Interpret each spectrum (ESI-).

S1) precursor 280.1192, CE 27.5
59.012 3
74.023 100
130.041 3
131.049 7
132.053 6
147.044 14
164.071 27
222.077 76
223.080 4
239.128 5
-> Tentative composition C14H18NO5-.

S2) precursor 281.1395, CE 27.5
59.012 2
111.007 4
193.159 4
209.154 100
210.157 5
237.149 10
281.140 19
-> Likely formula C15H22O5 ([M-H]-, ion C15H21O5-).

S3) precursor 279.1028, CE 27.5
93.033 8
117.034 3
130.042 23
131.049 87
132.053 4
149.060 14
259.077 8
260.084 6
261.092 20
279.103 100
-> Composition C18H15O3-; not identified further.

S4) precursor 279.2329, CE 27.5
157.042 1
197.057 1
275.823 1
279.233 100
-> Composition C18H31O2-; not identified further.

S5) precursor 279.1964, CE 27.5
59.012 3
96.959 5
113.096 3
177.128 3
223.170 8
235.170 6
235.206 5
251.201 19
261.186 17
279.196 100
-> Mass differences fit H2O to 261.186, CO to 251.201. No confident formula. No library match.

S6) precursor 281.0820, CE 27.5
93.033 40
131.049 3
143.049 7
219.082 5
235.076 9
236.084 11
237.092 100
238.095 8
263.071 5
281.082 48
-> Composition C17H13O4-; not identified further.

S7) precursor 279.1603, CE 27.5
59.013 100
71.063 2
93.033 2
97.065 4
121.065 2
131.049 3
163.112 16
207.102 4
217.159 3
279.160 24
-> Likely formula C16H24O4 ([M-H]-, ion C16H23O4-).

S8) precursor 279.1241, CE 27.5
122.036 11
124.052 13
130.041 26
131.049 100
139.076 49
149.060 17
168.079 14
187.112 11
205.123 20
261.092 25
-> Tentative composition C15H19O5-.

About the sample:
Study organism: Cucurbita moschata
Mass spectrometer: Q Exactive
Title: Reference metabolome of Cucurbita moschata, several tissues, redundant spectra removed
